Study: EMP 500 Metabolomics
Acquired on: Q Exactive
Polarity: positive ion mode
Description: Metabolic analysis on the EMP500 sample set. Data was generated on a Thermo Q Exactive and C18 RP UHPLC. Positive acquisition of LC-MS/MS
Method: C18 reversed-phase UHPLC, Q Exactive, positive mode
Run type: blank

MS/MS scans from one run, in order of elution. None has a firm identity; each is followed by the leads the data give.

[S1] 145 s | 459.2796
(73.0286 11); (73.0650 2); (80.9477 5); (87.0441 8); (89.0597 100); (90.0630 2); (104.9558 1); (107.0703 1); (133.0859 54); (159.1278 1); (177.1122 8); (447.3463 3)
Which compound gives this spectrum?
Tentatively decaethylene glycol, OCCOCCOCCOCCOCCOCCOCCOCCOCCOCCO (C20H42O11, [M+H]+). Likely class: Organooxygen compounds.
Annotated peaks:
73.0286 C3H5O2+
87.0441 C4H7O2+
89.0597 C4H9O2+
133.0859 C6H13O3+
177.1122 C8H17O4+
Structure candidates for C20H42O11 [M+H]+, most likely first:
decaethylene glycol, OCCOCCOCCOCCOCCOCCOCCOCCOCCOCCO 67%
something else 33%

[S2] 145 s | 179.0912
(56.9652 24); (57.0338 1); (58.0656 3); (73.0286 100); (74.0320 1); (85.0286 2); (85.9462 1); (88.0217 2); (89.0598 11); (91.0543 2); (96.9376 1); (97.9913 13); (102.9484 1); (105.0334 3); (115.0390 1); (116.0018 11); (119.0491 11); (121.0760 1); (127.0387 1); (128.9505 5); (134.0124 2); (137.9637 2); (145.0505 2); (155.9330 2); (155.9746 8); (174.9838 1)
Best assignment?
Ion formula probably C7H15O5+.
Annotated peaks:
73.0286 C3H5O2+
89.0598 C4H9O2+ (loss of C3H6O3)
Structure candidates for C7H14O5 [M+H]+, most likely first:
2-[2-(2-hydroxyethoxy)ethoxy]ethyl formate, O=COCCOCCOCCO 40%
something else 60%

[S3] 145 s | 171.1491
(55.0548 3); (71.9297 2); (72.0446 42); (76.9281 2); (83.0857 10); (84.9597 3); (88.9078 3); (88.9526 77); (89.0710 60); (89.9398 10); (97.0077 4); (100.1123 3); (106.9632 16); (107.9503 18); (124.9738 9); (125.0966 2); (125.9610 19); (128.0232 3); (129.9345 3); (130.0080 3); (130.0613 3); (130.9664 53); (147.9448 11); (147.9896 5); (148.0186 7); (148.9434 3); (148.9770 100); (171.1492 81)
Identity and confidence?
Ion formula C9H19N2O+; adduct and structure open. A better scan would help confirm this. Much of the strong signal is not assigned to this ion.

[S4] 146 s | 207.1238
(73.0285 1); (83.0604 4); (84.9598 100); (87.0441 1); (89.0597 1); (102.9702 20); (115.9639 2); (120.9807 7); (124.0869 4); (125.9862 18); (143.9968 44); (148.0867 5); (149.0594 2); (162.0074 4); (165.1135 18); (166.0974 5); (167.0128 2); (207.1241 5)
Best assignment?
Ion formula probably C10H15N4O+. This spectrum alone may not be enough to confirm it. Much of the strong signal is not assigned to this ion.

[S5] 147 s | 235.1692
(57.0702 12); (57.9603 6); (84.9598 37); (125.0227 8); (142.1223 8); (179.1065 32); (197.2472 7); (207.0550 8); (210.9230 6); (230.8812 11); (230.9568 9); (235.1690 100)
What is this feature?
Ion formula probably C15H23O2+.

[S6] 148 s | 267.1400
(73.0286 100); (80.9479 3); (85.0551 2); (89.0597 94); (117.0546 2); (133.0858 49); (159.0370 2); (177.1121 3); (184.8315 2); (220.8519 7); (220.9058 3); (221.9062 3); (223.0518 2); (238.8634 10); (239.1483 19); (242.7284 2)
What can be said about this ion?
Fragments with one fitting formula: 89.0597 C4H9O2+, 73.0286 C3H5O2+. No confident formula. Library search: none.

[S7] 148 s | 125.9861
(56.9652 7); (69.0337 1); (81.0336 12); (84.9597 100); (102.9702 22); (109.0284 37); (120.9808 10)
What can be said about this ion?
Reads as inorganic or metal-containing ion.

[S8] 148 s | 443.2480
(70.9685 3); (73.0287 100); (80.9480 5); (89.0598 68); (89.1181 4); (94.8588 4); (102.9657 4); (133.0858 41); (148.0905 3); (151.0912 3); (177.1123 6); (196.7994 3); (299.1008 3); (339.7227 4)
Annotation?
Ion C19H39O11+, likely [M+H]+ of C19H38O11; structure open.
Annotated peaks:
73.0287 C3H5O2+
89.0598 C4H9O2+
133.0858 C6H13O3+
177.1123 C8H17O4+
Structure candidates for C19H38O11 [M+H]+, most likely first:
O=COCCOCCOCCOCCOCCOCCOCCOCCOCCO (in silico) 17%
O=C(O)CCOCCOCCOCCOCCOCCOCCOCCOCCO 5%
something else 78%

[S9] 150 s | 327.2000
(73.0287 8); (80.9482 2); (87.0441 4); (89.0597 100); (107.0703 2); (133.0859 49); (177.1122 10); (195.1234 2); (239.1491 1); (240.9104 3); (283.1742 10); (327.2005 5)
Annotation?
[M+H]+ of C14H30O8, probably heptaethylene glycol, OCCOCCOCCOCCOCCOCCOCCO. Likely class: Organooxygen compounds.
Annotated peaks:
73.0287 C3H5O2+
87.0441 C4H7O2+
89.0597 C4H9O2+
133.0859 C6H13O3+
177.1122 C8H17O4+
283.1742 C12H27O7+ (loss of C2H4O)
327.2005 C14H31O8+ (precursor)
Structure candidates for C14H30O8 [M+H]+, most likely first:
heptaethylene glycol, OCCOCCOCCOCCOCCOCCOCCO 74%
something else 26%

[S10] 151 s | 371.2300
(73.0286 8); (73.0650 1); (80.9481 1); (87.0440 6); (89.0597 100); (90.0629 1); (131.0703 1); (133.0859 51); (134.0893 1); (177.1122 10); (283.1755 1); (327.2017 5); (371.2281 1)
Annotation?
[M+H]+ of C16H34O9; probably Octaethylene glycol, OCCOCCOCCOCCOCCOCCOCCOCCO or a near isomer.
Annotated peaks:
73.0286 C3H5O2+
87.0440 C4H7O2+
89.0597 C4H9O2+
133.0859 C6H13O3+
177.1122 C8H17O4+
327.2017 C14H31O8+ (loss of C2H4O)
371.2281 C16H35O9+ (precursor)
Structure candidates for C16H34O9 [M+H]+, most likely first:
Octaethylene glycol, OCCOCCOCCOCCOCCOCCOCCOCCO 46%
something else 54%

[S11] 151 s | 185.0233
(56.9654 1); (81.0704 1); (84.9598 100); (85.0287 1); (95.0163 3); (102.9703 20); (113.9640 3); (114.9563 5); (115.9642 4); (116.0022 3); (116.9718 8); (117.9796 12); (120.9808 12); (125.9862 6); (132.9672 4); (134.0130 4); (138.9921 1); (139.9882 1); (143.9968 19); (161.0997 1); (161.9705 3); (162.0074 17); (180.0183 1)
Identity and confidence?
Likely calcium adduct ion: CaC5H9N2O3+.

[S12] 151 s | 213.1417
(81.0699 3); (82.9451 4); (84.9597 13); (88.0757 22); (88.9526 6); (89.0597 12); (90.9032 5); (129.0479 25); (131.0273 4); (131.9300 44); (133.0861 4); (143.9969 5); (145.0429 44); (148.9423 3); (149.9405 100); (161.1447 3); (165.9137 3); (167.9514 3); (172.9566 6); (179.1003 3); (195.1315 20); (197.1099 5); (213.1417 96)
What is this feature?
Losses from the precursor: H2O to 195.1315. No confident formula. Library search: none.

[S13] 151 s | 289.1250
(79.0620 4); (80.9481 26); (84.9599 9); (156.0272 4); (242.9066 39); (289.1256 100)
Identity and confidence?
Ion formula C11H22NaO7+; adduct and structure open. Another ion of the same compound would help confirm this.

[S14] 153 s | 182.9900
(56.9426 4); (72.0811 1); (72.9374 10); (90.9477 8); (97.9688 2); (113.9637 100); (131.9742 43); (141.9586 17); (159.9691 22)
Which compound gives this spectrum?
Reads as inorganic or metal-containing ion.

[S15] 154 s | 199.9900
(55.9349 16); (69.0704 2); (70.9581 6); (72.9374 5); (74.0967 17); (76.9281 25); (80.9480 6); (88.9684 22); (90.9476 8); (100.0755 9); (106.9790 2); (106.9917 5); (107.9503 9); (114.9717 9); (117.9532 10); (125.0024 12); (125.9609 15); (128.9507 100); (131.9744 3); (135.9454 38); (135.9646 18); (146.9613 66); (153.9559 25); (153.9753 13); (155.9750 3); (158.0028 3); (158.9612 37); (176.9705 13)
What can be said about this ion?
Reads as inorganic or metal-containing ion.
